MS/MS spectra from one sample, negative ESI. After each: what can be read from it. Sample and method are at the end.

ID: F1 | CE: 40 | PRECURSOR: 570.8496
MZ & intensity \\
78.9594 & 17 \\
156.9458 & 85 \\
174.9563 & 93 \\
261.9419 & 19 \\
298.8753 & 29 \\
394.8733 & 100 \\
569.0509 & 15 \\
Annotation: Reads as inorganic or metal-containing ion. Elutes at 13.6 min.

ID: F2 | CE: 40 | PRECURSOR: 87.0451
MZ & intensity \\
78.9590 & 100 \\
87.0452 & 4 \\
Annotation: Tentative composition C4H7O2-. Some main peaks are unassigned, so the spectrum may be mixed. The spectrum may be mixed. Elutes at 13.6 min.

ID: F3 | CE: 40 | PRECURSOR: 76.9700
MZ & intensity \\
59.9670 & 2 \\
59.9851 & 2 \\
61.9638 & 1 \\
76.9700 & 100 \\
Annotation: Reads as inorganic or metal-containing ion. A better scan would help confirm this. Elutes at 13.6 min.

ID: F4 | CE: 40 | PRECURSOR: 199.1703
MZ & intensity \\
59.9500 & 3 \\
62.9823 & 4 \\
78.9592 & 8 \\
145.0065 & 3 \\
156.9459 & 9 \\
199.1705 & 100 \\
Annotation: Tentative composition C12H23O2-. Elutes at 13.6 min.

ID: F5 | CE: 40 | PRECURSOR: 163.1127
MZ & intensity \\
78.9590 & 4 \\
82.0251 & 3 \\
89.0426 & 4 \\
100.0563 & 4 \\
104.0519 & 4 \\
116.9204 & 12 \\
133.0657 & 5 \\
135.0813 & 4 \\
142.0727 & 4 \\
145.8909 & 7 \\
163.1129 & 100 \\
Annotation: Tentative composition C11H15O-. A better scan would help confirm this. The spectrum may be mixed. Elutes at 13.6 min.

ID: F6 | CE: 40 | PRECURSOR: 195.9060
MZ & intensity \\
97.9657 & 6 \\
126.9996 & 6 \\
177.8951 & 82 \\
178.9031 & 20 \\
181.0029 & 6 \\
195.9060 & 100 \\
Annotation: Reads as inorganic or metal-containing ion. Elutes at 13.7 min.

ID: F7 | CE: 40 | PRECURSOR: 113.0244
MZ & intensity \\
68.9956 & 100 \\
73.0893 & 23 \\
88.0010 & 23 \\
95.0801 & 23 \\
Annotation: Tentative composition C5H5O3-. Some main peaks are unassigned, so the spectrum may be mixed. The spectrum may be mixed. Elutes at 13.7 min.

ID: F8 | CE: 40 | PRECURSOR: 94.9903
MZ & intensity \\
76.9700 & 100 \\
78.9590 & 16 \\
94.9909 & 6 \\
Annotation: Tentative composition CH4O3P-. Some main peaks are unassigned, so the spectrum may be mixed. The spectrum may be mixed. Elutes at 13.7 min.

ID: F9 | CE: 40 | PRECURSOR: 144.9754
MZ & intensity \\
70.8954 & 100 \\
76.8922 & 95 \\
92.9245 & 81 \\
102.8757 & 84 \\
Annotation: Reads as inorganic or metal-containing ion. The spectrum may be mixed. Elutes at 13.7 min.

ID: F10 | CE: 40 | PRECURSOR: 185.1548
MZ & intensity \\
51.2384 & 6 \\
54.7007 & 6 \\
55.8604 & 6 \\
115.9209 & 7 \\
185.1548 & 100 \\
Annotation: Composition C11H21O2-; not identified further. A better scan would help confirm this. Elutes at 13.7 min.

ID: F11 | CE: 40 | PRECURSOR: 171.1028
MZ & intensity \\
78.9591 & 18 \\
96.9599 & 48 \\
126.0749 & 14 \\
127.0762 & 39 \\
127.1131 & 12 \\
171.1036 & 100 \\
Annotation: Tentative composition C9H15O3-. The spectrum may be mixed. Elutes at 13.7 min.

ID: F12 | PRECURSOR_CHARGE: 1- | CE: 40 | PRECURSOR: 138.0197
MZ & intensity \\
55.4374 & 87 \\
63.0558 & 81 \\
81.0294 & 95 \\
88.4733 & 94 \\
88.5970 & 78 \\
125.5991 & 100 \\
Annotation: Tentative composition C6H4NO3-. A better scan would help confirm this. Some main peaks are unassigned, so the spectrum may be mixed. Elutes at 13.7 min.

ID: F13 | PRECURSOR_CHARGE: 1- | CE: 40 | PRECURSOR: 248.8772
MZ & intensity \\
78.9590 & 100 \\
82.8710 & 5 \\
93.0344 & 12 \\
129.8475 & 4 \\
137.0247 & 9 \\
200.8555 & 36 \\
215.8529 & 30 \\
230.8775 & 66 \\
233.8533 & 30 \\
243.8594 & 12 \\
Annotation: Reads as inorganic or metal-containing ion. The spectrum may be mixed. Elutes at 13.7 min.

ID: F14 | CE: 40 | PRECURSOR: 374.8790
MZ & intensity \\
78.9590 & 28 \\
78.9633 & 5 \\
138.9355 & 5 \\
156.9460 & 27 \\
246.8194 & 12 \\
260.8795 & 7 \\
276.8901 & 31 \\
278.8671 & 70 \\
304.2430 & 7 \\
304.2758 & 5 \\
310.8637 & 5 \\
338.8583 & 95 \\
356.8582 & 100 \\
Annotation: Reads as inorganic or metal-containing ion. The spectrum may be mixed. Elutes at 13.7 min.

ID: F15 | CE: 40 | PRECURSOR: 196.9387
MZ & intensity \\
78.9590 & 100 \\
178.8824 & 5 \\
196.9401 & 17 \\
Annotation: Likely Medronic acid, O=P(O)(O)CP(=O)(O)O (CH6O6P2, [M+Na-2H]-). Class: Organic phosphonic acids and derivatives. This ion alone may not settle the call. Elutes at 13.7 min.
Assigned peaks: m/z 78.9590 O3P- metaphosphate; m/z 196.9401 CH4NaO6P2- (precursor)

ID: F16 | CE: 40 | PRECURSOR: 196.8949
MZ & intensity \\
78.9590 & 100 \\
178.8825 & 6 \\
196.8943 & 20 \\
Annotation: Reads as inorganic or metal-containing ion. The spectrum may be mixed. Elutes at 13.7 min.

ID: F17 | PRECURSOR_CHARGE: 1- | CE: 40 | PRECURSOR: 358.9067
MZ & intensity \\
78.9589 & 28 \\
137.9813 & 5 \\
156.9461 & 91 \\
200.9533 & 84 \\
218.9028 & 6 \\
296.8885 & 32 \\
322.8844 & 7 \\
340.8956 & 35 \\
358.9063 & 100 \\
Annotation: Reads as inorganic or metal-containing ion. Elutes at 13.7 min.

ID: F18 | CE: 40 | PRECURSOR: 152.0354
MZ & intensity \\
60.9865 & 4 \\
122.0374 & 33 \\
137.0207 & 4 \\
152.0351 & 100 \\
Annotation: Likely formula C7H7NO3 ([M-H]-, ion C7H6NO3-). Elutes at 13.7 min.

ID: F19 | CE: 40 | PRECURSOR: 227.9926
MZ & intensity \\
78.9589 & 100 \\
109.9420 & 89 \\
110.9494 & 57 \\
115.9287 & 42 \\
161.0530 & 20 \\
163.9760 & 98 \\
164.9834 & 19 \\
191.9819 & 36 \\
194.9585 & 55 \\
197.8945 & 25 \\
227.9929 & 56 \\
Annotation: Reads as inorganic or metal-containing ion. Elutes at 13.7 min.

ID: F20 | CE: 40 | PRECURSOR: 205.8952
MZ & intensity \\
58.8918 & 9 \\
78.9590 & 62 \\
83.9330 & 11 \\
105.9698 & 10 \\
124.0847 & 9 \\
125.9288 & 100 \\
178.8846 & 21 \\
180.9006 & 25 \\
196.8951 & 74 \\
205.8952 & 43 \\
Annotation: Reads as inorganic or metal-containing ion. Elutes at 13.7 min.

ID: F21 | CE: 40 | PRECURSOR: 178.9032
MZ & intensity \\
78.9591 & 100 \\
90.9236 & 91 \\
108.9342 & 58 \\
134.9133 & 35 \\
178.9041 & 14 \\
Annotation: Reads as inorganic or metal-containing ion. Elutes at 13.7 min.

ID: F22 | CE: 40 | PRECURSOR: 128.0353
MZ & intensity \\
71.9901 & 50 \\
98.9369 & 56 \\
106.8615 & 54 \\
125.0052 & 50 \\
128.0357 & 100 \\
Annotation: Tentative composition C5H6NO3-. Some main peaks are unassigned, so the spectrum may be mixed. Elutes at 13.7 min.

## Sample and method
Mass spectrometer: Thermo Q Exactive HF-X Orbitrap
Method: negative ion data-dependent MS/MS
Run type: pooled QC
Sample: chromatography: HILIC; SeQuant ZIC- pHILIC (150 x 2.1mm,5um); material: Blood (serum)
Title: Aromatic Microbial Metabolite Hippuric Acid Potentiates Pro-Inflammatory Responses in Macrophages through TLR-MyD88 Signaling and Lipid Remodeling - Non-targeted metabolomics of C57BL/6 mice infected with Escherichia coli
